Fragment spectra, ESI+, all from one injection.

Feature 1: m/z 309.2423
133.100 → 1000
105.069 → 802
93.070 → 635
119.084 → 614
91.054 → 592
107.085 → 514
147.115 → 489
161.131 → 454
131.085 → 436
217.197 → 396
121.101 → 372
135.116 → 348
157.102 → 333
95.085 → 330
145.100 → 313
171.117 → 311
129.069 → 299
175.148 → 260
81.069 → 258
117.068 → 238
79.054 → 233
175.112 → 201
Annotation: A weak lead: FA 18:3;O methyl ester, C19H32O3, [M+H]+. tR 288 s.
Peaks: 79.054 C6H7+; 81.069 C6H9+; 91.054 C7H7+; 93.070 C7H9+; 95.085 C7H11+; 105.069 C8H9+; 107.085 C8H11+; 119.084 C9H11+ (loss of C10H22O3); 121.101 C9H13+ (loss of C10H20O3); 129.069 C10H9+ (loss of C9H24O3); 131.085 C10H11+ (loss of C9H22O3); 133.100 C10H13+ (loss of C9H20O3); 135.116 C10H15+ (loss of C9H18O3); 145.100 C11H13+ (loss of C8H20O3); 157.102 C12H13+ (loss of C7H20O3); 161.131 C12H17+ (loss of C7H16O3); 175.148 C13H19+ (loss of C6H14O3)

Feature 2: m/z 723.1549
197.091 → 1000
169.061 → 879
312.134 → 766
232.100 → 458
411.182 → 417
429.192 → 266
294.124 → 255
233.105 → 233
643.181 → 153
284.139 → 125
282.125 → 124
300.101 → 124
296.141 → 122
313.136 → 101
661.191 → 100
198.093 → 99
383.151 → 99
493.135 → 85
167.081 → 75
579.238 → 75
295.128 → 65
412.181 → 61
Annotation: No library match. No confident formula. By mass alone: 169.061 C7H9N2O3+, 167.081 C8H11N2O2+. tR 316 s.

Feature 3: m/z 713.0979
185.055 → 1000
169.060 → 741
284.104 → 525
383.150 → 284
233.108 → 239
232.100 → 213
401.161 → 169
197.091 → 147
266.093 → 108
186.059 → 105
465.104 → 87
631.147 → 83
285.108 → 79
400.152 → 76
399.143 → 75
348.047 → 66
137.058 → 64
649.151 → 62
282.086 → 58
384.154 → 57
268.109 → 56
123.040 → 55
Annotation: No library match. Ranked ion formulas (unconfirmed): C20H27N8O17P2+ (93% of fragment height). By mass alone: 169.060 C7H9N2O3+. tR 279 s.

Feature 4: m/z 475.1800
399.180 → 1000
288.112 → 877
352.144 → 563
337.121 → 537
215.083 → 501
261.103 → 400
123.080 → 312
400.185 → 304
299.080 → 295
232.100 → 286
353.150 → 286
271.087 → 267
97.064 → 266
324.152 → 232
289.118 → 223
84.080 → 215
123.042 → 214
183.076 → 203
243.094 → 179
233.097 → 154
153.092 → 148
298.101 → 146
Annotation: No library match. No confident formula. By mass alone: 97.064 C6H9O+. tR 275 s.

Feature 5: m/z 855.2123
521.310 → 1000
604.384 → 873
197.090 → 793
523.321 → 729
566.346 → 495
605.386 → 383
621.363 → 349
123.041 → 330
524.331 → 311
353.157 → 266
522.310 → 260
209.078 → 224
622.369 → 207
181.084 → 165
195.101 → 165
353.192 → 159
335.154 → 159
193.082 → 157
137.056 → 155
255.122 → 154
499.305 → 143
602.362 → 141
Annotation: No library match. No confident formula. tR 377 s.

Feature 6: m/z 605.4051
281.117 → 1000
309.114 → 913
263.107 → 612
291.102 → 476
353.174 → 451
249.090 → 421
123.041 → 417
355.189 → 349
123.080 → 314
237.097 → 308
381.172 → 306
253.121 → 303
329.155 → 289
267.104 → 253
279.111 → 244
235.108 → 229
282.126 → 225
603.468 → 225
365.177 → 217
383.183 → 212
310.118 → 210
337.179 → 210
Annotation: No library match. No confident formula. tR 400 s.

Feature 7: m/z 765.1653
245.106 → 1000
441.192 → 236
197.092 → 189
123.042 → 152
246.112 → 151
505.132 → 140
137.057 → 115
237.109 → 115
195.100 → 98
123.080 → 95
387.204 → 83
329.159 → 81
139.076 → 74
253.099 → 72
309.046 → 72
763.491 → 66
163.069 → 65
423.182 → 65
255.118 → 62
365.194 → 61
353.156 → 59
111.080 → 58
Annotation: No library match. No confident formula. By mass alone: 111.080 C7H11O+. tR 341 s.

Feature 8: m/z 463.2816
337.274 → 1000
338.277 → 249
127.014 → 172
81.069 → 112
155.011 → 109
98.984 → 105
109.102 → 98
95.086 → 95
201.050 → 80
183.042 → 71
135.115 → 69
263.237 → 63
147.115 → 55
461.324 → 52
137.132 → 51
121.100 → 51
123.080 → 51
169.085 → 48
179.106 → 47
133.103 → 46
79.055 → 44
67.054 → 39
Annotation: Best ion formula, uncertain: C23H44O7P+. A better scan would help confirm this. tR 335 s.

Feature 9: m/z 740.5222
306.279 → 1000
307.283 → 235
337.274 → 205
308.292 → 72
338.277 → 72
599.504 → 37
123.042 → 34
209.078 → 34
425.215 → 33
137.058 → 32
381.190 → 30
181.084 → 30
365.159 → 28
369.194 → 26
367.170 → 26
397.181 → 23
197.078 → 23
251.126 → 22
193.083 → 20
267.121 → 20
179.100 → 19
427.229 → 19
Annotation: The ion is C41H75NO8P+. tR 558 s.

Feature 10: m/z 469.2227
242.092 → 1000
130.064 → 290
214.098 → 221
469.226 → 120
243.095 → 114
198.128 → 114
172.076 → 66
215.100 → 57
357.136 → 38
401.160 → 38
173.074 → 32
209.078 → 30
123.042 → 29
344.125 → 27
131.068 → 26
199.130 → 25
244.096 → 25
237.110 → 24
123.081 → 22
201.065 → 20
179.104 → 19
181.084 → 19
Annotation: C28H29N4O3+; most likely C28H28N4O3 as [M+H]+. No structure assigned. Likely class: Indoles and derivatives. tR 283 s.
Ranked candidates for C28H28N4O3 [M+H]+: 49% 5-N-Acetylardeemin, C=CC(C)(C)C12CC3c4nc5ccccc5c(=O)n4C(C)C(=O)N3C1N(C(C)=O)c1ccccc12; 51% none of these
Peaks: 130.064 C9H8N+; 172.076 C11H10NO+; 198.128 C14H16N+; 214.098 C14H14O2+•; 242.092 C13H12N3O2+; 469.226 precursor

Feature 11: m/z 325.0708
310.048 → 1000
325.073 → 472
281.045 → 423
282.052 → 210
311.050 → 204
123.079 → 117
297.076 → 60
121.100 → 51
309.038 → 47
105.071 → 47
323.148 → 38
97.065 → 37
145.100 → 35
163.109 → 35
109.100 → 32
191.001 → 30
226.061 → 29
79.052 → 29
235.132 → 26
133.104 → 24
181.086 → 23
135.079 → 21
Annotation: [M+H]+ of C18H12O6, probably Sterigmatocystin, COc1cc2c(c3oc4cccc(O)c4c(=O)c13)C1C=COC1O2. tR 270 s.

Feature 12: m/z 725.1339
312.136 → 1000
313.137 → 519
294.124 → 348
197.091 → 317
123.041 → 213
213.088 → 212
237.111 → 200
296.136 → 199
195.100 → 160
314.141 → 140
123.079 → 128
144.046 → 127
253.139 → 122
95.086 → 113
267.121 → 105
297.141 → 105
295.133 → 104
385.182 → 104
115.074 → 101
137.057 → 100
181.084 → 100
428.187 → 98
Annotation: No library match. No confident formula. tR 297 s.

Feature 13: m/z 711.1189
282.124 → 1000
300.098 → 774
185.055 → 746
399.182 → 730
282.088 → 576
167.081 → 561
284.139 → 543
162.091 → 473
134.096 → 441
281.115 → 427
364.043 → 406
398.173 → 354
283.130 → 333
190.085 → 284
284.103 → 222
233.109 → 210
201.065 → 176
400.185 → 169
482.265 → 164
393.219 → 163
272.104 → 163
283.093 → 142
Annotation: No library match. No confident formula. By mass alone: 167.081 C8H11N2O2+, 134.096 C9H12N+. tR 271 s.

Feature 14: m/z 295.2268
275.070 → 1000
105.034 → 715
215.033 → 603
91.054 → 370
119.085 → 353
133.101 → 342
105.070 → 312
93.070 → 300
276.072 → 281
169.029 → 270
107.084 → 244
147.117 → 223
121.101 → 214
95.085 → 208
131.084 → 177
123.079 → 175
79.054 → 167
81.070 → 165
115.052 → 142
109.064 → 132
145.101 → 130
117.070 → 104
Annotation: Best ion formula, uncertain: C18H31O3+. tR 261 s.
Peaks: 79.054 C6H7+; 81.070 C6H9+; 91.054 C7H7+; 93.070 C7H9+; 95.085 C7H11+; 105.034 C7H5O+ (loss of C11H26O2); 105.070 C8H9+ (loss of C10H22O3); 107.084 C8H11+ (loss of C10H20O3); 109.064 C7H9O+ (loss of C11H22O2); 117.070 C9H9+ (loss of C9H22O3); 119.085 C9H11+ (loss of C9H20O3); 121.101 C9H13+ (loss of C9H18O3); 131.084 C10H11+ (loss of C8H20O3); 133.101 C10H13+ (loss of C8H18O3); 145.101 C11H13+ (loss of C7H18O3); 147.117 C11H15+ (loss of C7H16O3)

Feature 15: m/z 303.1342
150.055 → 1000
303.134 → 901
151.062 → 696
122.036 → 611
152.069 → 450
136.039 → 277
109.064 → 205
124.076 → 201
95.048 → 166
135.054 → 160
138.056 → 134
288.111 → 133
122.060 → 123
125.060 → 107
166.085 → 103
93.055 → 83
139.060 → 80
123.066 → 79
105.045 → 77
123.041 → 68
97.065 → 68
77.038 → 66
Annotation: Tentatively bis(2,5-dimethoxyphenyl)diazene, COc1ccc(OC)c(N=Nc2cc(OC)ccc2OC)c1 or a related isomer (C16H18N2O4, [M+H]+). tR 274 s.
Ranked candidates for C16H18N2O4 [M+H]+: 39% bis(2,5-dimethoxyphenyl)diazene, COc1ccc(OC)c(N=Nc2cc(OC)ccc2OC)c1; 11% bis(2,4-dimethoxyphenyl)diazene, COc1ccc(N=Nc2ccc(OC)cc2OC)c(OC)c1; 3% bis(2,6-dimethoxyphenyl)diazene, COc1cccc(OC)c1N=Nc1c(OC)cccc1OC; 3% COc1ccc(CO)cc1N=Nc1cc(CO)ccc1OC; 44% none of these
Peaks: 77.038 C6H5+; 95.048 C6H7O+; 97.065 C6H9O+; 105.045 C6H5N2+ (loss of C10H14O4); 109.064 C7H9O+ (loss of C9H10N2O3); 122.036 C7H6O2+•; 122.060 C7H8NO+ (loss of C9H11NO3); 124.076 C7H10NO+ (loss of C9H9NO3); 135.054 C7H7N2O+ (loss of C9H12O3); 136.039 C7H6NO2+ (loss of C9H13NO2); 150.055 C8H8NO2+ (loss of C8H11NO2); 151.062 C8H9NO2+•; 152.069 C8H10NO2+ (loss of C8H9NO2); 303.134 precursor

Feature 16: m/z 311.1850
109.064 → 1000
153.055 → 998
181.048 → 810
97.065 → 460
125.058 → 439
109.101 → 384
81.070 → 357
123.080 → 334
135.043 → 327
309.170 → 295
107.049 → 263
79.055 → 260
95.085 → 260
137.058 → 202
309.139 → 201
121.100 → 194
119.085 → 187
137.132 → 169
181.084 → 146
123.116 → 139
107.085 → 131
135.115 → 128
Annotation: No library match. No confident formula. By mass alone: 137.132 C10H17+, 119.085 C9H11+, 109.101 C8H13+, 109.064 C7H9O+, 107.085 C8H11+, 107.049 C7H7O+, 97.065 C6H9O+, 95.085 C7H11+, 81.070 C6H9+. tR 357 s.

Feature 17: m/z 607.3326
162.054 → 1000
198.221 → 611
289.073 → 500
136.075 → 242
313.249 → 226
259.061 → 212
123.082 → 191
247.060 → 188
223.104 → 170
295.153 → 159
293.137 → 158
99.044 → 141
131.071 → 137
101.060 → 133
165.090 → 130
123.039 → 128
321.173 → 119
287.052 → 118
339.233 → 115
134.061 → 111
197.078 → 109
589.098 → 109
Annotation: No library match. No confident formula. By mass alone: 101.060 C5H9O2+. tR 277 s.

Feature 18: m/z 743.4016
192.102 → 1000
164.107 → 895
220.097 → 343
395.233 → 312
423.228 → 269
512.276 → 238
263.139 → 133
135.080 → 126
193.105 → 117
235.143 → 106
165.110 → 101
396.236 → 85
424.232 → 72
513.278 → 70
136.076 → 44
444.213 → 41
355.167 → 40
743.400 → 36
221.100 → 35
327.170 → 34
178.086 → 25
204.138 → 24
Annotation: Best ion formula, uncertain: C42H55N4O8+. tR 270 s.
Peaks: 135.080 C9H11O+; 136.076 C8H10NO+; 164.107 C10H14NO+; 192.102 C11H14NO2+; 220.097 C12H14NO3+; 235.143 C13H19N2O2+; 263.139 C14H19N2O3+; 395.233 C27H29N3+•; 423.228 C28H29N3O+•; 743.400 precursor

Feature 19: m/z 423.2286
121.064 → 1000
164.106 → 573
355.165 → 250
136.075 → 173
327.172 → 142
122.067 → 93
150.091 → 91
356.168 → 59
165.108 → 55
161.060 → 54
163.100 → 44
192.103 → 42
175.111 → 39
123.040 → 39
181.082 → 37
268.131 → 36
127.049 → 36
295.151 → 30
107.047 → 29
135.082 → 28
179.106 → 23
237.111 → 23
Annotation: [M+H]+ of C25H30N2O4; probably Alternarizine B, COc1ccc(CC2C(=O)NC(Cc3ccc(OCC=C(C)C)cc3)C(=O)N2C)cc1 or a near isomer. Likely class: Carboxylic acids and derivatives. tR 258 s.
Ranked candidates for C25H30N2O4 [M+H]+: 73% Alternarizine B, COc1ccc(CC2C(=O)NC(Cc3ccc(OCC=C(C)C)cc3)C(=O)N2C)cc1; 27% none of these
Peaks: 121.064 C8H9O+; 136.075 C8H10NO+; 150.091 C9H12NO+; 161.060 C10H9O2+; 164.106 C10H14NO+; 355.165 C20H23N2O4+ (loss of C5H8)

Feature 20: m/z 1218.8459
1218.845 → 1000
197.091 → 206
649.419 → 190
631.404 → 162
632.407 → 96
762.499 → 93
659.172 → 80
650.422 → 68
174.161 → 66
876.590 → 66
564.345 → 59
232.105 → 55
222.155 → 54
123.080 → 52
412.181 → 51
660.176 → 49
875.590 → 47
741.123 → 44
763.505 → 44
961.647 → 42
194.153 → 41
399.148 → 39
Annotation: [M+H]+ of C62H111N11O13; probably Leucinostatin A, CCC(=O)CC(O)CC(C)CC(NC(=O)C1CC(C)CN1C(=O)C=CC(C)CC)C(=O)NC(C(=O)NC(C)(C)C(=O)NC(CC(C)C)C(=O)NC(CC(C)C)C(=O)NC(C)(C)C(=O)NC(C)(C)C(=O)NCCC(=O)NC(C)CN(C)C)C(O)C(C)C or a near isomer. Likely class: Peptidomimetics. tR 294 s.
Ranked candidates for C62H111N11O13 [M+H]+: 41% Leucinostatin A, CCC(=O)CC(O)CC(C)CC(NC(=O)C1CC(C)CN1C(=O)C=CC(C)CC)C(=O)NC(C(=O)NC(C)(C)C(=O)NC(CC(C)C)C(=O)NC(CC(C)C)C(=O)NC(C)(C)C(=O)NC(C)(C)C(=O)NCCC(=O)NC(C)CN(C)C)C(O)C(C)C; 59% none of these
Peaks: 194.153 C12H20NO+; 197.091 C9H13N2O3+; 222.155 C7H20N5O3+; 961.647 C52H89N4O12+; 1218.845 precursor

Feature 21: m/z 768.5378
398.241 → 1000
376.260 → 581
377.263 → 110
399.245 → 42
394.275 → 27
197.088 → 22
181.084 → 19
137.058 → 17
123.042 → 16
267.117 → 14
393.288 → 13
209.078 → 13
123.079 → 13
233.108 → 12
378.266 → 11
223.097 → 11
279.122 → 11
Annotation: Tentatively CC(C)(C)C(=O)Nc1cc(NC(=O)C(C)(C)C)cc(NC(=O)C(C)(C)C)c1 (C21H33N3O3, [2M+NH4]+). Likely class: Benzene and substituted derivatives. Another ion of the same compound would help confirm this. tR 267 s.

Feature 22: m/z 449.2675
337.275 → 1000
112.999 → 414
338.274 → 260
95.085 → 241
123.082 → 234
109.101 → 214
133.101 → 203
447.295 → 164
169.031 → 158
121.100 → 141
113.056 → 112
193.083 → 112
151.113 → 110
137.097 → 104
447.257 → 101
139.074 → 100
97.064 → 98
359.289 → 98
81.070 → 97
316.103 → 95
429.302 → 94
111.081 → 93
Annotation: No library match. No confident formula. By mass alone: 133.101 C10H13+, 95.085 C7H11+, 81.070 C6H9+. tR 326 s.

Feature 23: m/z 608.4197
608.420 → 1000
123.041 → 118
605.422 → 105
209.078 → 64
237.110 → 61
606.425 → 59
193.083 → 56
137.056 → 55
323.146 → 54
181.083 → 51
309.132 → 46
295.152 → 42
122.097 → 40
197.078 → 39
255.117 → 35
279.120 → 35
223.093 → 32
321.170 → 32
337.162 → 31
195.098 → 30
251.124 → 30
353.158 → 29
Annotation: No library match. No confident formula. tR 482 s.

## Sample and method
Source: Pseudogymnoascus pannorum
Instrument: impact HD
Study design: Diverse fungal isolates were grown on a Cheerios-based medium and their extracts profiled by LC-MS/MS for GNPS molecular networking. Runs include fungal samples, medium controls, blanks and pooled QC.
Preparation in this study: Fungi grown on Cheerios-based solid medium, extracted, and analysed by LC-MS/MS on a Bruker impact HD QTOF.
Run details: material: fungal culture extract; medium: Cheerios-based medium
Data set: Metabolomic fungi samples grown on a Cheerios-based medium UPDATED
